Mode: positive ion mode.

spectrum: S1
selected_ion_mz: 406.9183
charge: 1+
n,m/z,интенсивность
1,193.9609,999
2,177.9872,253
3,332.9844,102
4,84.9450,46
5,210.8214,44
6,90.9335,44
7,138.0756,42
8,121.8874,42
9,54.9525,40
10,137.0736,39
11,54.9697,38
Likely inorganic or metal-containing ion. Eluted at 1.5 min.

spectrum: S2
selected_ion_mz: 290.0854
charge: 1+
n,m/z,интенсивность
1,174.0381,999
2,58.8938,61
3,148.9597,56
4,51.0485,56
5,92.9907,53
Likely formula C10H13N5O4 ([M+Na]+, ion C10H13N5NaO4+). Another ion of the same compound would help confirm this. Eluted at 1.6 min.
Fragment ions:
  174.0381 C5H5N5NaO+

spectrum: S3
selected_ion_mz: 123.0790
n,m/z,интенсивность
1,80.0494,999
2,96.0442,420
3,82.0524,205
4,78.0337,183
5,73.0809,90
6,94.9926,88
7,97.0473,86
By mass alone: 80.0494 C5H6N+, 78.0337 C5H4N+. No formula scored well. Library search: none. Eluted at 1.7 min.

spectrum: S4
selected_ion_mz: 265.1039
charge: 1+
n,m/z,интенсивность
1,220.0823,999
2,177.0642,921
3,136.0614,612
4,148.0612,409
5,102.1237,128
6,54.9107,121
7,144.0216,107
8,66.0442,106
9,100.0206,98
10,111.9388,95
Precursor loses CH3NO to 220.0823, C5H7NO3 to 136.0614. By mass alone: 148.0612 C6H6N5+, 136.0614 C5H6N5+. Often a marker: 136.0614 (protonated adenine); isomers are possible. Ranked ion formulas (unconfirmed): C10H13N6O3+ (score 0.11, explains 63%). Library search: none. Eluted at 1.7 min.

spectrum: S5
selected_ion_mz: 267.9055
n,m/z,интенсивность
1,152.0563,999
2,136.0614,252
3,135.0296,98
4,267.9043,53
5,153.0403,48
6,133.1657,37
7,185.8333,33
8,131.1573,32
No formula scored well. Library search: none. Eluted at 1.7 min.

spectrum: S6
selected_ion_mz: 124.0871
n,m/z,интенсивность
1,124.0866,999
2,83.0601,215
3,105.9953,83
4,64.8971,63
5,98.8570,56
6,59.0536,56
Ion formula C6H10N3+; adduct and structure open. Eluted at 1.8 min.

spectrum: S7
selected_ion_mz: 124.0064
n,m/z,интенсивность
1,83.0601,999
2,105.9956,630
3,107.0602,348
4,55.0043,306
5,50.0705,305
Best ion formula, uncertain: C2H6NO3S+. Eluted at 1.9 min.

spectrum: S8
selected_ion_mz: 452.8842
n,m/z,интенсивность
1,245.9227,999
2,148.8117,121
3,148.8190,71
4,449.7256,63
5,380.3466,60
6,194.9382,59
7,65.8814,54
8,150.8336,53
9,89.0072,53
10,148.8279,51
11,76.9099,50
Likely inorganic or metal-containing ion. Eluted at 1.9 min.

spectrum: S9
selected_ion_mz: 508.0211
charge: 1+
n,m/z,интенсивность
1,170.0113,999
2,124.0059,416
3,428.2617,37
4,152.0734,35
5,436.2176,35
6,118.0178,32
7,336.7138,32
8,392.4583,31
Ranked ion formulas (unconfirmed): C17H18NO13S2+ (score 0.29, explains 56%). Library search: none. Eluted at 1.9 min.

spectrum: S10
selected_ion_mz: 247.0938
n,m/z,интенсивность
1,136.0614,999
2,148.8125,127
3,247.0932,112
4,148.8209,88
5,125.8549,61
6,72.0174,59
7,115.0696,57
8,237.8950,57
Best ion formula, uncertain: C10H11N6O2+. Eluted at 1.9 min.
Fragment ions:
  136.0614 C5H6N5+
  247.0932 precursor

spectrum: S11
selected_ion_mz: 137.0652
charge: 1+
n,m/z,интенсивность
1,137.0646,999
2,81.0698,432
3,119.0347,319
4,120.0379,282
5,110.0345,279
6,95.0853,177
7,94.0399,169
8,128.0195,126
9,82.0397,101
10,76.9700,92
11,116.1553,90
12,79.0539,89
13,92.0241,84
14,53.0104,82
Ion formula C5H6N5+; adduct and structure open. What was isolated is the M+1 isotope of that ion. Eluted at 1.9 min.

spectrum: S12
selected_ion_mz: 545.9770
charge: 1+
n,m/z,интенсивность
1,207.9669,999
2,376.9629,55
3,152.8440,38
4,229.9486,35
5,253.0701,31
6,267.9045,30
Likely inorganic or metal-containing ion. Eluted at 1.9 min.

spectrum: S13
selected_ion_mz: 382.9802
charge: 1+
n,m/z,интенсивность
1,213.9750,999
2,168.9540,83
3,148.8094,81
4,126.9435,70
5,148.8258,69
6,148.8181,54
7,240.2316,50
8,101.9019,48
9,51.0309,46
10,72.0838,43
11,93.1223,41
Likely inorganic or metal-containing ion. Eluted at 2.0 min.

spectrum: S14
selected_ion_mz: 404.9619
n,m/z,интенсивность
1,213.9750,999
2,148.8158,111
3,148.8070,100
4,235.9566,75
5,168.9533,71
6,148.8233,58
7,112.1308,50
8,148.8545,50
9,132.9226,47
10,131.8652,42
Likely inorganic or metal-containing ion. Eluted at 2.0 min.

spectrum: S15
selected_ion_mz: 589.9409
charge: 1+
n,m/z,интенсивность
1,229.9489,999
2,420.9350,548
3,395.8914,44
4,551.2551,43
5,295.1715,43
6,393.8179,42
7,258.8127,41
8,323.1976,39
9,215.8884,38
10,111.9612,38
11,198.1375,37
Likely inorganic or metal-containing ion. Eluted at 2.0 min.

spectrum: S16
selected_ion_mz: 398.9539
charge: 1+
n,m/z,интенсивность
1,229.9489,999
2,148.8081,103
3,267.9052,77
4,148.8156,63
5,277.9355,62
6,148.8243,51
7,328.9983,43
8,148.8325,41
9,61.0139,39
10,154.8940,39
Likely inorganic or metal-containing ion. Eluted at 2.0 min.

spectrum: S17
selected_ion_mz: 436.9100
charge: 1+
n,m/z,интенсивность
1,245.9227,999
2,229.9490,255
Likely inorganic or metal-containing ion. Eluted at 2.0 min.

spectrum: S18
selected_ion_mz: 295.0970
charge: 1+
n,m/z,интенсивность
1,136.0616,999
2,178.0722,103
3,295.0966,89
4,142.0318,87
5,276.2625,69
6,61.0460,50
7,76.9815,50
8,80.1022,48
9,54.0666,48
By mass alone: 136.0616 C5H6N5+. Often a marker: 136.0616 (protonated adenine); isomers are possible. Ranked ion formulas (unconfirmed): C11H15N6O2S+ (score 0.30, explains 58%). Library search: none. Eluted at 2.1 min.

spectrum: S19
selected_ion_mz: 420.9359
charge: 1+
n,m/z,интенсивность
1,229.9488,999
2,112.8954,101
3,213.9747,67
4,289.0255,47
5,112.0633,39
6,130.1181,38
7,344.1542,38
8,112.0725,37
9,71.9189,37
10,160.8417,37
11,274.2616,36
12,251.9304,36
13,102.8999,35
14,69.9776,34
Likely inorganic or metal-containing ion. Eluted at 2.1 min.

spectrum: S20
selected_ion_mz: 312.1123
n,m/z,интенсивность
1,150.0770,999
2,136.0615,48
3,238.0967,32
Best ion formula, uncertain: C12H18N5O3S+. Eluted at 2.2 min.
Fragment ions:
  136.0615 C5H6N5+
  150.0770 C6H8N5+

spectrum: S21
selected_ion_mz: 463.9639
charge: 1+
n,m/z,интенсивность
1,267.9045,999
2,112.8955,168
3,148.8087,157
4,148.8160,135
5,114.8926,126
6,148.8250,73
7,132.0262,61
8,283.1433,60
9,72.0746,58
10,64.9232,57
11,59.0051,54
Likely inorganic or metal-containing ion. Eluted at 2.2 min.

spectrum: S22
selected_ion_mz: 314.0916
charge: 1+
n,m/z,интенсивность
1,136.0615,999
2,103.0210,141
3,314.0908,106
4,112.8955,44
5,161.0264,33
Likely formula C11H15N5O4S ([M+H]+, ion C11H16N5O4S+). Eluted at 2.3 min.
Fragment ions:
  103.0210 C4H7OS+
  136.0615 C5H6N5+
  314.0908 precursor

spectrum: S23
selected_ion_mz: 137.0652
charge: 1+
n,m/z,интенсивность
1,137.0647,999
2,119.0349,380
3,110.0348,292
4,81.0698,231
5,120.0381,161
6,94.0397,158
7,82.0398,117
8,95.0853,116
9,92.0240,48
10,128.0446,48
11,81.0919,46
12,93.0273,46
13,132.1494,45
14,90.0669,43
Ion formula C5H6N5+; adduct and structure open. What was isolated is the M+1 isotope of that ion. Eluted at 2.7 min.

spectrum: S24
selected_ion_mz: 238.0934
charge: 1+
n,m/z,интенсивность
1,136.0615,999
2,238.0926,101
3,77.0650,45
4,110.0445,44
Likely formula C9H11N5O3 ([M+H]+, ion C9H12N5O3+). Class: Imidazopyrimidines. Eluted at 3.0 min.
Structure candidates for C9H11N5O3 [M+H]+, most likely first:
  9-erythrofuranosyladenine, Nc1ncnc2c1ncn2C1OCC(O)C1O, p=0.15
  2-(6-aminopurin-9-yl)-4-(hydroxymethyl)oxetan-3-ol, Nc1ncnc2c1ncn2C1OC(CO)C1O, p=0.04
  other, p=0.81
Fragment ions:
  136.0615 C5H6N5+
  238.0926 precursor

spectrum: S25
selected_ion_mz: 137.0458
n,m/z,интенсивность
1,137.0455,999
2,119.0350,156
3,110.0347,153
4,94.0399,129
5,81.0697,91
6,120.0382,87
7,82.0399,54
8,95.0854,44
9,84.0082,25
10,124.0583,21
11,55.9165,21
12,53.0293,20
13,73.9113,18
[M+H]+ of C5H4N4O; best candidate, uncertain: Hypoxanthine, Oc1ncnc2nc[nH]c12. Class: Imidazopyrimidines. Eluted at 3.0 min.
Structure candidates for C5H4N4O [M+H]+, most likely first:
  Hypoxanthine, Oc1ncnc2nc[nH]c12, p=0.66
  Allopurinol, Oc1ncnc2n[nH]cc12, p=0.07
  other, p=0.27
Fragment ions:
  82.0399 C3H4N3+
  94.0399 C4H4N3+
  110.0347 C4H4N3O+
  119.0350 C5H3N4+
  137.0455 precursor

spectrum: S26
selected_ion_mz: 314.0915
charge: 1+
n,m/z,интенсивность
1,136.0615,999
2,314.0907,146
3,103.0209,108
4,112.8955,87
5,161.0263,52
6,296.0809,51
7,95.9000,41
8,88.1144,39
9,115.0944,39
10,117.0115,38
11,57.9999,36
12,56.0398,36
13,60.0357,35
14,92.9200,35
Likely formula C11H15N5O4S ([M+H]+, ion C11H16N5O4S+). Eluted at 3.3 min.
Fragment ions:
  103.0209 C4H7OS+
  136.0615 C5H6N5+
  161.0263 C6H9O3S+
  296.0809 C11H14N5O3S+
  314.0907 precursor

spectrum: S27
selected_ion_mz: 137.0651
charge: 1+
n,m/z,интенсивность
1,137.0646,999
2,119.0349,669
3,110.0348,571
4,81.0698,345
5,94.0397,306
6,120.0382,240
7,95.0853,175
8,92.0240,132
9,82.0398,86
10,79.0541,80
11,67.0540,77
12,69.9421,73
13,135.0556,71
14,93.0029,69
Ion formula C5H6N5+; adduct and structure open. What was isolated is the M+1 isotope of that ion. Eluted at 3.4 min.

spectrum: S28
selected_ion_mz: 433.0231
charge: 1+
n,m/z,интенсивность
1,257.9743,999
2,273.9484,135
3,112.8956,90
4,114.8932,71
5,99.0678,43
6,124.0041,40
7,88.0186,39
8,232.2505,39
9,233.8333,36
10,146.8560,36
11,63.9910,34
Likely inorganic or metal-containing ion. Eluted at 3.4 min.

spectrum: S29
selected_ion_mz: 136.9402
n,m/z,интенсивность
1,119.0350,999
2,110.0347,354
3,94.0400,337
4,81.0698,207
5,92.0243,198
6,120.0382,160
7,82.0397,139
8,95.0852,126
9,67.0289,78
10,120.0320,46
No formula scored well. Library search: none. Eluted at 3.5 min.

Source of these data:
MS platform: Thermo Fusion
Method: positive ion mode
Run type: standard
Material: metabolite standards
Data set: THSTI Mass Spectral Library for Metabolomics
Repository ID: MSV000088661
